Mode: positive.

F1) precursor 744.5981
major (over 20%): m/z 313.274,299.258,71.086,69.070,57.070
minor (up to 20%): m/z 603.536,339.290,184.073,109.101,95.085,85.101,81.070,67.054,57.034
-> Candidate ion formulas, none certain: C42H82NO9+ (score 0.54, explains 97%). The first would be C42H81NO9 as [M+H]+. If C42H82NO9+: assigned ions: 603.536 C39H71O4+, 339.290 C21H39O3+, 313.274 C19H37O3+, 299.258 C18H35O3+, 109.101 C8H13+, 95.085 C7H11+, 85.101 C6H13+, 81.070 C6H9+, 71.086 C5H11+, 69.070 C5H9+, 67.054 C5H7+, 57.070 C4H9+, 57.034 C3H5O+. Retention time: 520 s.

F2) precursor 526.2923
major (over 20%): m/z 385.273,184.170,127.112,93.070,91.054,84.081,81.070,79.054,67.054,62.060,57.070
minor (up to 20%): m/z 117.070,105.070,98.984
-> Best ion formula, uncertain: C27H45NO7P+. This scan alone may not settle the call. (p = 0.69). Retention time: 429 s.
Fragment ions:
  57.070 = C4H9+
  62.060 = C2H8NO+
  67.054 = C5H7+
  79.054 = C6H7+
  81.070 = C6H9+
  84.081 = C5H10N+
  91.054 = C7H7+
  93.070 = C7H9+
  98.984 = H4O4P+
  105.070 = C8H9+
  117.070 = C9H9+
  127.112 = C8H15O+
  184.170 = C11H22NO+
  385.273 = C25H37O3+

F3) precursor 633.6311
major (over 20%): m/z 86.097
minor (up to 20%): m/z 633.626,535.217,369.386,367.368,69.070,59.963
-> C41H81N2O2+; most likely C41H80N2O2 as [M+H]+. No structure assigned. (p = 0.89). Retention time: 586 s.
Ranked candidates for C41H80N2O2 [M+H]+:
  CCCCCCCCC=CCCCCCCCC(=O)NCCCCCNC(=O)CCCCCCCCCCCCCCCCC (in silico) (0.20)
  none of these (0.80)
Fragment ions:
  69.070 = C5H9+
  86.097 = C5H12N+
  367.368 = C23H47N2O+
  369.386 = C23H49N2O+
  633.626 = C41H81N2O2+ precursor

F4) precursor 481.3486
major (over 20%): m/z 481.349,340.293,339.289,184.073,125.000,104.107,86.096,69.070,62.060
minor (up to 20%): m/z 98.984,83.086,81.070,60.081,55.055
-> C24H51NO6P+; most likely C24H50NO6P as [M+H]+. No structure assigned. Likely class: Glycerophospholipids. What was isolated is the M+1 isotope of that ion. (p = 0.85). Retention time: 454 s.

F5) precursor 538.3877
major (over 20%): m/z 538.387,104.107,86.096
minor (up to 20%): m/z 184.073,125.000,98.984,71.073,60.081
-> C27H57NO7P+; most likely C27H56NO7P as [M+H]+. No structure assigned. Likely class: Glycerophospholipids. (p = 0.90). Retention time: 465 s.
Fragment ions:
  60.081 = C3H10N+
  86.096 = C5H12N+
  98.984 = H4O4P+
  104.107 = C5H14NO+
  125.000 = C2H6O4P+
  184.073 = C5H15NO4P+
  538.387 = C27H57NO7P+ precursor

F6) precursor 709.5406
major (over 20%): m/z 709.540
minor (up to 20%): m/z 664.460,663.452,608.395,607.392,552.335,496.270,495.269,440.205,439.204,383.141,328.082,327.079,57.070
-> Best ion formula, uncertain: C40H78KO7+. This ion alone may not settle the call. Retention time: 549 s.

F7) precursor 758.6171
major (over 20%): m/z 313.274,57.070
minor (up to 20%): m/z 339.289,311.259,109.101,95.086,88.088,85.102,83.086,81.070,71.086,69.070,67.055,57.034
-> Candidate ion formulas, none certain: C43H84NO9+ (score 0.64, explains 86%). The first would be C43H83NO9 as [M+H]+. If C43H84NO9+: fragments: 339.289 C21H39O3+, 313.274 C19H37O3+, 311.259 C19H35O3+, 109.101 C8H13+, 95.086 C7H11+, 85.102 C6H13+, 83.086 C6H11+, 81.070 C6H9+, 71.086 C5H11+, 69.070 C5H9+, 67.055 C5H7+, 57.070 C4H9+, 57.034 C3H5O+. Retention time: 574 s.

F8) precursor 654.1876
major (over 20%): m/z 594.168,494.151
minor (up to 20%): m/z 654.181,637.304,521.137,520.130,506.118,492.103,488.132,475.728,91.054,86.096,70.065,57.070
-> Neutral losses: C2H4O2 to 594.168. Low-mass fragments fit 91.054 C7H7+, 86.096 C5H12N+, 70.065 C4H8N+, 57.070 C4H9+. Retention time: 522 s.

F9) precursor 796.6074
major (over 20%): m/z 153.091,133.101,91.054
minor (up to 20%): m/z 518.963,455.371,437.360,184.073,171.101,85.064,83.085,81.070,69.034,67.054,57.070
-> Low-mass fragments fit 133.101 C10H13+, 91.054 C7H7+, 83.085 C6H11+, 81.070 C6H9+, 69.034 C4H5O+, 67.054 C5H7+, 57.070 C4H9+. Possible markers: 91.054 (benzyl or tropylium). Retention time: 534 s.

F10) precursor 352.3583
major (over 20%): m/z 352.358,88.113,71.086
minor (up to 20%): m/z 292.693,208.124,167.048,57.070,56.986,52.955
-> Likely amylamine-C18:1, CCCCCCCCC=CCCCCCCCC(=O)NCCCCC or a close isomer (C23H45NO, [M+H]+). (p = 0.72). Retention time: 555 s.
Ranked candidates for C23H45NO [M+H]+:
  amylamine-C18:1, CCCCCCCCC=CCCCCCCCC(=O)NCCCCC (0.33)
  none of these (0.67)
Fragment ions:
  57.070 = C4H9+
  71.086 = C5H11+
  88.113 = C5H14N+
  352.358 = C23H46NO+ precursor

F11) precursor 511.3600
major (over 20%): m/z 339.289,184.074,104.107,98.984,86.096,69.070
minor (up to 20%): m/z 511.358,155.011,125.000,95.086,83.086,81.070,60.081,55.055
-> Low-mass fragments fit 104.107 C5H14NO+, 95.086 C7H11+, 86.096 C5H12N+, 83.086 C6H11+, 81.070 C6H9+, 69.070 C5H9+, 60.081 C3H10N+, 55.055 C4H7+. Possible markers: 104.107 (choline). Retention time: 465 s.

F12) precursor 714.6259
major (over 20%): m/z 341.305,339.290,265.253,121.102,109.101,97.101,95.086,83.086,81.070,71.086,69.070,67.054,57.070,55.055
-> Best ion formula, uncertain: C42H84NO7+. (p = 0.80). Retention time: 555 s.
Fragment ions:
  55.055 = C4H7+
  57.070 = C4H9+
  67.054 = C5H7+
  69.070 = C5H9+
  71.086 = C5H11+
  81.070 = C6H9+
  83.086 = C6H11+
  95.086 = C7H11+
  97.101 = C7H13+
  109.101 = C8H13+
  121.102 = C9H13+
  265.253 = C18H33O+
  339.290 = C21H39O3+
  341.305 = C21H41O3+

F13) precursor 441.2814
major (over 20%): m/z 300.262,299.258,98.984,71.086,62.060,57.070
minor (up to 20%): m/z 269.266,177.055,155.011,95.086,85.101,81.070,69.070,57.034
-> Neutral losses: C2H8NO4P to 300.262. Low-mass fragments fit 95.086 C7H11+, 85.101 C6H13+, 81.070 C6H9+, 71.086 C5H11+, 69.070 C5H9+, 62.060 C2H8NO+, 57.070 C4H9+, 57.034 C3H5O+. Retention time: 456 s.

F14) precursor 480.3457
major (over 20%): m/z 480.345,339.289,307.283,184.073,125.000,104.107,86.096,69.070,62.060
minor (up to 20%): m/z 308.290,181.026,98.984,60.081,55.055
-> Probably LPC O-16:1, C24H50NO6P, as [M+H]+. (p = 0.84). Retention time: 508 s.
Fragment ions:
  55.055 = C4H7+
  60.081 = C3H10N+
  62.060 = C2H8NO+
  69.070 = C5H9+
  86.096 = C5H12N+
  98.984 = H4O4P+
  104.107 = C5H14NO+
  125.000 = C2H6O4P+
  181.026 = C5H10O5P+
  184.073 = C5H15NO4P+
  339.289 = C21H39O3+
  480.345 = C24H51NO6P+ precursor

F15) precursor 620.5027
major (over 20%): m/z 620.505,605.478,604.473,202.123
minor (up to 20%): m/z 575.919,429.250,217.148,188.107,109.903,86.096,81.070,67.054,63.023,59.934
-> Candidate ion formulas, none certain: C34H71NO6P+ (score 0.73, explains 72%); C41H66NO3+ (score 0.26, explains 72%). The first would be C34H70NO6P as [M+H]+. If C34H71NO6P+: fragments: 604.473 C33H67NO6P+, 202.123 C13H16NO+, 188.107 C12H14NO+, 86.096 C5H12N+, 81.070 C6H9+, 67.054 C5H7+, 63.023 C5H3+. Retention time: 557 s.

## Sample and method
Organism: Mus musculus
Acquired on: Q Exactive
Sample metadata: strain: C57BL/6J; material: feces; method: Q Exactive
Dataset: Hyperglycemic Gut Antibiotic Resilience
Tags: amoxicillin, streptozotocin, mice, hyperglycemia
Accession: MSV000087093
